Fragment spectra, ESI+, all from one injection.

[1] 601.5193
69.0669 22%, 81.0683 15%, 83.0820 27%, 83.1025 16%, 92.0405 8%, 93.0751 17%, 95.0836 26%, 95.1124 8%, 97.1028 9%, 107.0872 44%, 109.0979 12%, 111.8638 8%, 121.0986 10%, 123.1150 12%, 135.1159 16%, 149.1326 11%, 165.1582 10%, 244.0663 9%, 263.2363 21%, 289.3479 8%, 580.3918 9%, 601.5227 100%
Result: Small ions: 149.1326 C11H17+, 135.1159 C10H15+. No formula scored well. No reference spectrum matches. It comes off at 641 s.

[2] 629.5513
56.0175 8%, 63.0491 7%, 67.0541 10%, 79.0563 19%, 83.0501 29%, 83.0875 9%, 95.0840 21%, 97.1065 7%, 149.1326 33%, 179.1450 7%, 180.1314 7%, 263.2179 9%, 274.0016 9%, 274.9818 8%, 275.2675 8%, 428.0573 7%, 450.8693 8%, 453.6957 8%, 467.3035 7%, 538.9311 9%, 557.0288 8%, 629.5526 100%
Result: Tentative composition C41H73O4+. It comes off at 642 s.

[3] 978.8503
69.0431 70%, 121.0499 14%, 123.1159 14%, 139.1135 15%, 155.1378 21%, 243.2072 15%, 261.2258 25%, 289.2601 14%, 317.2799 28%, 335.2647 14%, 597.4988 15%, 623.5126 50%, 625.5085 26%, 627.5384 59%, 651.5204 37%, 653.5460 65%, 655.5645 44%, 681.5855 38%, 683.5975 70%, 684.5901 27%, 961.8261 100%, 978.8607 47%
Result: Composition C63H112NO6+; not identified further. It comes off at 646 s.

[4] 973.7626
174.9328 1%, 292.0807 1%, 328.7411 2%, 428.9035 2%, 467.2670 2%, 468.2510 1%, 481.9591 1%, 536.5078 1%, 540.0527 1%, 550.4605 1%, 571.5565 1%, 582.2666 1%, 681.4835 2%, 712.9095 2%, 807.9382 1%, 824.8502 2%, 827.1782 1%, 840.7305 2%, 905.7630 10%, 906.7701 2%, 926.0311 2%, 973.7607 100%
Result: Tentative composition C61H106KO6+. Another ion of the same compound would help confirm this. It comes off at 647 s.

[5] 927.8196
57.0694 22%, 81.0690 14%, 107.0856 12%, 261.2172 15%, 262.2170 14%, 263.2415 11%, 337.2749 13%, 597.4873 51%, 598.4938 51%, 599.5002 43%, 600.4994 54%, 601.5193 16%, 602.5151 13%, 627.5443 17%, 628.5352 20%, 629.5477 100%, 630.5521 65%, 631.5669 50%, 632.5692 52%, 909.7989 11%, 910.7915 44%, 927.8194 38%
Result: Mass differences fit NH3 to 910.7915. Composition C59H108NO6+; not identified further. Likely class: Glycerolipids. What was isolated is the M+1 isotope of that ion. It comes off at 653 s.

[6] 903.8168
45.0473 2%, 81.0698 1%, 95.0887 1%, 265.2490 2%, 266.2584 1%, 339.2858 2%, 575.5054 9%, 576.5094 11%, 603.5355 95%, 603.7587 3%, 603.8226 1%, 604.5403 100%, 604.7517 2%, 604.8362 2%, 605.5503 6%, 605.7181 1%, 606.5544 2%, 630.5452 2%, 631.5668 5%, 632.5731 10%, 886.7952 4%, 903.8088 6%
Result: Tentative composition C57H108NO6+. It comes off at 656 s.

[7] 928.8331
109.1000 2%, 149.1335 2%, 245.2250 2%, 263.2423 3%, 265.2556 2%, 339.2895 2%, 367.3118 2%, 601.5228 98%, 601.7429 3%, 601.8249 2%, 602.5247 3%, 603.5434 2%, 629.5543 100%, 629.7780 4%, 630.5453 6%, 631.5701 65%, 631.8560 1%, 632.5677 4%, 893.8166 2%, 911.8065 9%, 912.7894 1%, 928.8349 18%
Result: Composition C59H110NO6+; not identified further. This scan alone may not settle the call. It comes off at 658 s.

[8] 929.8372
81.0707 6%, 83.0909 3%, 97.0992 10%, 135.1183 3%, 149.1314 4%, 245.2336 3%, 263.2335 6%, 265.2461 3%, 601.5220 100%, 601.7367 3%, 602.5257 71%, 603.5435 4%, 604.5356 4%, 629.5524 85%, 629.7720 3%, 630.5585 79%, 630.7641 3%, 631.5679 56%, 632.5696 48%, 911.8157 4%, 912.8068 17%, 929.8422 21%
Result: Mass differences fit NH3 to 912.8068. Tentative composition C59H110NO6+. What was isolated is the M+1 isotope of that ion. It comes off at 658 s.

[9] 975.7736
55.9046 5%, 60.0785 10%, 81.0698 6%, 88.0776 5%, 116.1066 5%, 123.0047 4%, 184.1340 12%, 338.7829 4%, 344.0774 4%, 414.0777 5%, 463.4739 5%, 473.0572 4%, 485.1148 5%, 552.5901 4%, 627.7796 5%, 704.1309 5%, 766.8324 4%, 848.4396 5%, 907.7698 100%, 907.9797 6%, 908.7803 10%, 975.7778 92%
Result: Small ions: 116.1066 C6H14NO+, 81.0698 C6H9+. No formula scored well. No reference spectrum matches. It comes off at 663 s.

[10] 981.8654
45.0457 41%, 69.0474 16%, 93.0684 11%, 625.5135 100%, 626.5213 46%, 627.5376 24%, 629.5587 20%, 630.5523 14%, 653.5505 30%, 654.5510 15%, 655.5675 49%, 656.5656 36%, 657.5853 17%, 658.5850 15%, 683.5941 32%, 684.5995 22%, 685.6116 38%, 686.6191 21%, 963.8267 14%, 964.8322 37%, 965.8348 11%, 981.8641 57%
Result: Mass differences fit NH3 to 964.8322. Composition C63H114NO6+; not identified further. What was isolated is the M+1 isotope of that ion. It comes off at 664 s.

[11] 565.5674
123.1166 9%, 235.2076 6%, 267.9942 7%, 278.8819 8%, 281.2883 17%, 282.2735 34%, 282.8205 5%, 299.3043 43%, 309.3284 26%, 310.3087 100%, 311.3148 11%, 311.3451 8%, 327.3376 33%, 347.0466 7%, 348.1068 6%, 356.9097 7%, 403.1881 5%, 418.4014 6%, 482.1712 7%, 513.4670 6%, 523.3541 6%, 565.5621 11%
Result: Tentative composition C36H73N2O2+. This spectrum alone may not be enough to confirm it. It comes off at 667 s.
Possible structures for C36H72N2O2 [M+H]+ (probability): 11% N-[2-(hexadecanoylamino)ethyl]octadecanamide, CCCCCCCCCCCCCCCCCC(=O)NCCNC(=O)CCCCCCCCCCCCCCC | 5% CCCCCCCCCCCCCCCC(=O)NCCN(CC)C(=O)CCCCCCCCCCCCCCC (in silico) | 84% none of these

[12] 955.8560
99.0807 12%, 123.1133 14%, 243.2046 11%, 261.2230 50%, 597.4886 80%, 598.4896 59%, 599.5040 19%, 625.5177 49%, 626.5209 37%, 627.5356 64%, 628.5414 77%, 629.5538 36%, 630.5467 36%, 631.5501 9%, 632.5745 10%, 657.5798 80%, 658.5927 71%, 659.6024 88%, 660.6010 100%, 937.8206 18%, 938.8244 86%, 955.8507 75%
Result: Mass differences fit NH3 to 938.8244. Composition C61H112NO6+; not identified further. Likely class: Glycerolipids. What was isolated is the M+1 isotope of that ion. It comes off at 672 s.

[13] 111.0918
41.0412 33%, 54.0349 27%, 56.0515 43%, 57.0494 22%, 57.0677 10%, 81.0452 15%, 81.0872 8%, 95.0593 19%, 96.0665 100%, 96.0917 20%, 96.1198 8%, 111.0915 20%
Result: Composition C6H11N2+; not identified further. This scan alone may not settle the call. Much of the strong signal is not assigned to this ion. It comes off at 672 s.

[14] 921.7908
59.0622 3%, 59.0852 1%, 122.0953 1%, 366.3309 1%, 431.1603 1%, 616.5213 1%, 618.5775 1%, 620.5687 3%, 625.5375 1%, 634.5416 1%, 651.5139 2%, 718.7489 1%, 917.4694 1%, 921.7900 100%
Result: Composition C58H106NaO6+; not identified further. Another ion of the same compound would help confirm this. It comes off at 674 s.

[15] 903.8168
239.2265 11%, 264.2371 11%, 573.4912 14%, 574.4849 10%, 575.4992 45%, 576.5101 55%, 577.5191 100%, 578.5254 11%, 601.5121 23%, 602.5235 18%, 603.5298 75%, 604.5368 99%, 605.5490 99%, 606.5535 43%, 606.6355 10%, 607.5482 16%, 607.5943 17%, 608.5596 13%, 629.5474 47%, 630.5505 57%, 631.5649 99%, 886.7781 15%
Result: Tentative composition C57H108NO6+. What was isolated is the M+1 isotope of that ion. It comes off at 676 s.

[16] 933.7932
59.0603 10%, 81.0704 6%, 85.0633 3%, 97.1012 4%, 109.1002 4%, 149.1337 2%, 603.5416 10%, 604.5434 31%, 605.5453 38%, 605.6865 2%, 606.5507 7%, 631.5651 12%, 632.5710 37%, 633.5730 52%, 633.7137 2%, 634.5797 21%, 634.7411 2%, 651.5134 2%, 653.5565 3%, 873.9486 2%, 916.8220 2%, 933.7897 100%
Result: Tentative composition C61H105O6+. It comes off at 677 s.

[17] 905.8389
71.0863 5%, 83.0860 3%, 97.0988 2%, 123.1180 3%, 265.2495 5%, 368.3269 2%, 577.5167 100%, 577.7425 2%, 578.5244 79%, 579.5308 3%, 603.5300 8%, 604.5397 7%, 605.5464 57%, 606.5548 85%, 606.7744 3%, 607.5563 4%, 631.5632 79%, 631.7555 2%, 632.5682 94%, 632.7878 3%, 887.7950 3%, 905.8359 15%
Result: Tentative composition C57H110NO6+. It comes off at 678 s.

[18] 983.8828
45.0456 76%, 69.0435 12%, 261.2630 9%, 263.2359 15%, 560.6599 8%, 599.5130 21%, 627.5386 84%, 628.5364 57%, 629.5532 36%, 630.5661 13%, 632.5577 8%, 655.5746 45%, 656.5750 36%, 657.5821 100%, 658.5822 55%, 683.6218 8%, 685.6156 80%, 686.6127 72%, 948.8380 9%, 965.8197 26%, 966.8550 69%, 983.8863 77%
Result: Mass differences fit NH3 to 966.8550. Composition C63H116NO6+; not identified further. What was isolated is the M+1 isotope of that ion. It comes off at 682 s.

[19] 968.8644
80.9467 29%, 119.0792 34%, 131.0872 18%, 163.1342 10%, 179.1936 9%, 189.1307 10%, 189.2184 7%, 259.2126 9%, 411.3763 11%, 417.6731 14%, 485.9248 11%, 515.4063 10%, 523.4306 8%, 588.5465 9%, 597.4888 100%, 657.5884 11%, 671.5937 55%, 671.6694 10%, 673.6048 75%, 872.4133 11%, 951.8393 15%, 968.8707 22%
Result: Likely formula C62H110O6 ([M+NH4]+, ion C62H114NO6+). It comes off at 683 s.

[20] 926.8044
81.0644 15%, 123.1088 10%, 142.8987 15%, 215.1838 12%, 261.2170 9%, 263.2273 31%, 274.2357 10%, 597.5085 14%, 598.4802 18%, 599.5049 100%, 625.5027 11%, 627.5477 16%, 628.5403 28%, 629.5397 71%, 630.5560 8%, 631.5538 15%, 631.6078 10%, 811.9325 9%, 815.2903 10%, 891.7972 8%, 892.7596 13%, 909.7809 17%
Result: Tentative composition C59H106NO6+. What was isolated is the M+2 isotope of that ion. It comes off at 683 s.

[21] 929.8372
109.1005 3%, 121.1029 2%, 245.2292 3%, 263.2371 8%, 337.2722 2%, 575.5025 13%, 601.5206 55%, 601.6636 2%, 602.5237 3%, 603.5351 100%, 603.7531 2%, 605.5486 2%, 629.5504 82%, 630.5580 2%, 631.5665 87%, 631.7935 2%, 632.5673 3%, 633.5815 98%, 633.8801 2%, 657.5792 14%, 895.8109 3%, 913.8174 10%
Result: Tentative composition C59H110NO6+. It comes off at 686 s.

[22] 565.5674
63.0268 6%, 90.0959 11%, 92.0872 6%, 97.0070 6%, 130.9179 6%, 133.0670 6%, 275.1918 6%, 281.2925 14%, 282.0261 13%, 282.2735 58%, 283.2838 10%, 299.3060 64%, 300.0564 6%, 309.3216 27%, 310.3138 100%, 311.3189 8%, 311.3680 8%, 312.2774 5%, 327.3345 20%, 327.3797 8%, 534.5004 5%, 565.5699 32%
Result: Tentative composition C36H73N2O2+. This spectrum alone may not be enough to confirm it. Much of the strong signal is not assigned to this ion. It comes off at 688 s.

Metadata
Source: Arabidopsis thaliana
Study design: Arabidopsis lines carrying introduced genes (lines 111 and 133) are compared with wild-type control plants by untargeted metabolomics and lipidomics.
This injection: genotype: transgenic line 133 (introduced gene); method: Q-TOF positive MS/MS
Study: Metabolomics Workbench ST000320 - GNPS - Single treatment gene impact on Arabidopsis metabolites
